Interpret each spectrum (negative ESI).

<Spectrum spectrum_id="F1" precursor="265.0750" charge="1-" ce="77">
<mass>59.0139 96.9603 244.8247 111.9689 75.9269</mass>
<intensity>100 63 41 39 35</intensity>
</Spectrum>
Ion formula probably C10H17O6S-. This scan alone may not settle the call. Retention 13.9 min.
Fragment ions: 96.9603 HO4S- | 59.0139 C2H3O2-

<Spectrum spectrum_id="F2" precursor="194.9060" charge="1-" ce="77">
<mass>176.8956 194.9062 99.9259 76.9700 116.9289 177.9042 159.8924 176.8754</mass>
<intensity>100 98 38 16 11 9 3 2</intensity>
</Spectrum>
Likely inorganic or metal-containing ion. Retention 13.9 min.

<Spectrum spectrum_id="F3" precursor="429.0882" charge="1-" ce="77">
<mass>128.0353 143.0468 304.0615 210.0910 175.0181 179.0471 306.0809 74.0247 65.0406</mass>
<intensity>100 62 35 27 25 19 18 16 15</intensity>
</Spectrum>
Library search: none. Formula: undetermined. Retention 13.8 min.

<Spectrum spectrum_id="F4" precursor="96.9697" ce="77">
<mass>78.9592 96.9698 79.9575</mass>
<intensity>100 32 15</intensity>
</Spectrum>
Ion formula probably CH2ClO3-. This scan alone may not settle the call. Retention 13.9 min.
Fragment ions: 96.9698 CH2ClO3- (precursor) | 78.9592 CClO2-
Structure candidates for CH3ClO3 [M-H]-, most likely first: chloromethanetriol, OC(O)(O)Cl (0.22) | none of these (0.78)

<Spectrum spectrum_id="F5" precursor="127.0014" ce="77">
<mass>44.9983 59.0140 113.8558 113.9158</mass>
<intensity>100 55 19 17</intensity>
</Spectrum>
Likely salt cluster ion: C3H4O4Na-. This scan alone may not settle the call. Retention 13.8 min.

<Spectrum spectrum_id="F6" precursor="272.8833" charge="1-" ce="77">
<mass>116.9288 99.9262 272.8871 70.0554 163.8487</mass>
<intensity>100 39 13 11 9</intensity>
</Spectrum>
Likely inorganic or metal-containing ion. Retention 13.8 min.

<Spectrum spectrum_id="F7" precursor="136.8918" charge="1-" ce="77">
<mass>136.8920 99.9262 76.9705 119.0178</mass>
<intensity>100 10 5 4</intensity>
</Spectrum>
Likely inorganic or metal-containing ion. This scan alone may not settle the call. The spectrum may be mixed. Retention 13.9 min.

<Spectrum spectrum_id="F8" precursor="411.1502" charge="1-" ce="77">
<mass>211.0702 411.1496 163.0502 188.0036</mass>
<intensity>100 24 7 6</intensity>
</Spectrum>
Likely alanyl-gamma-glutamyl-meso-diaminopimelic acid, CC(N)C(=O)NC(CCC(=O)NC(CCCC(N)C(=O)O)C(=O)O)C(=O)O or a close isomer (C15H26N4O8, [M+Na-2H]-). This ion alone may not settle the call. Retention 13.9 min.
Fragment ions: 411.1496 C15H24N4NaO8- (precursor) | 211.0702 C7H12N2NaO4-

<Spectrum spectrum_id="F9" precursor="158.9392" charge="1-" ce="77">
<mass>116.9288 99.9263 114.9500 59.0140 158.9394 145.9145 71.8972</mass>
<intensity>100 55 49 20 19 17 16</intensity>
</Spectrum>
Likely inorganic or metal-containing ion. Retention 13.9 min.

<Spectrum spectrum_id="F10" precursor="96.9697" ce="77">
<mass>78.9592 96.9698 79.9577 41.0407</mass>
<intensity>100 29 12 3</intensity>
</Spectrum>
Ion formula probably CH2ClO3-. This scan alone may not settle the call. Retention 13.8 min.
Fragment ions: 96.9698 CH2ClO3- (precursor) | 78.9592 CClO2-
Structure candidates for CH3ClO3 [M-H]-, most likely first: chloromethanetriol, OC(O)(O)Cl (0.21) | none of these (0.79)

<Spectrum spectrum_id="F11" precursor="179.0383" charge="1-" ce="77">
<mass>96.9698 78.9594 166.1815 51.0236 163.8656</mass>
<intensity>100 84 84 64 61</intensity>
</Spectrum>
Likely inorganic or metal-containing ion. Retention 13.9 min.

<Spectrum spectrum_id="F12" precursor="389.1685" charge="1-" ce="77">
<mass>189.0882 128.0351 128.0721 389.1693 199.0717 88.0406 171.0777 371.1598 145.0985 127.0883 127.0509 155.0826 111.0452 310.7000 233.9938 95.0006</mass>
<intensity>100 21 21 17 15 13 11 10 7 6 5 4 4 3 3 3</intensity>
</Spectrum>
Likely alanyl-gamma-glutamyl-meso-diaminopimelic acid, CC(N)C(=O)NC(CCC(=O)NC(CCCC(N)C(=O)O)C(=O)O)C(=O)O or a close isomer (C15H26N4O8, [M-H]-). Retention 13.8 min.
Fragment ions: 389.1693 C15H25N4O8- (precursor) | 199.0717 C8H11N2O4- | 189.0882 C7H13N2O4- | 171.0777 C7H11N2O3- | 155.0826 C7H11N2O2- | 145.0985 C6H13N2O2- | 128.0721 C6H10NO2- | 128.0351 C5H6NO3- | 127.0883 C6H11N2O- | 127.0509 C5H7N2O2- | 88.0406 C3H6NO2-
Structure candidates for C15H26N4O8 [M-H]-, most likely first: alanyl-gamma-glutamyl-meso-diaminopimelic acid, CC(N)C(=O)NC(CCC(=O)NC(CCCC(N)C(=O)O)C(=O)O)C(=O)O (0.75) | CC(N)C(=O)NC(CCC(=O)O)C(=O)NC(CCCC(N)C(=O)O)C(=O)O (0.05) | none of these (0.20)

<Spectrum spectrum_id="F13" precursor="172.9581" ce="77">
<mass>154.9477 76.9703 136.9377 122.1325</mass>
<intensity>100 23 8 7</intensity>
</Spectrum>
The ion is C2H5O5S2-. This scan alone may not settle the call. Retention 13.8 min.
Fragment ions: 154.9477 C2H3O4S2- | 136.9377 C2HO3S2- | 76.9703 CHO2S-

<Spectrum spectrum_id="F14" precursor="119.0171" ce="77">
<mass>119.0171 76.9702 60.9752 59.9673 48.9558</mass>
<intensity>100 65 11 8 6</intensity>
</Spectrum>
Ion formula probably C4H7O2S-. Likely class: Sulfonyls. Retention 13.9 min.
Fragment ions: 119.0171 C4H7O2S- (precursor) | 76.9702 CHO2S- | 60.9752 CHOS-

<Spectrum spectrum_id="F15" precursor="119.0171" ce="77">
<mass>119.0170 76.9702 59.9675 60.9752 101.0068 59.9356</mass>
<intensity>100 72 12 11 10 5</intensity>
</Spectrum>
Ion formula probably C4H7O2S-. Likely class: Sulfonyls. Retention 13.8 min.
Fragment ions: 119.0170 C4H7O2S- (precursor) | 101.0068 C4H5OS- | 76.9702 CHO2S- | 60.9752 CHOS-

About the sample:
Organism or sample type: Escherichia coli
Instrument: Thermo Orbitrap Exploris 240
Dose: 4x MIC
Strain: clinical isolate
Material: bacterial cell pellet
Time: 0 h
Project: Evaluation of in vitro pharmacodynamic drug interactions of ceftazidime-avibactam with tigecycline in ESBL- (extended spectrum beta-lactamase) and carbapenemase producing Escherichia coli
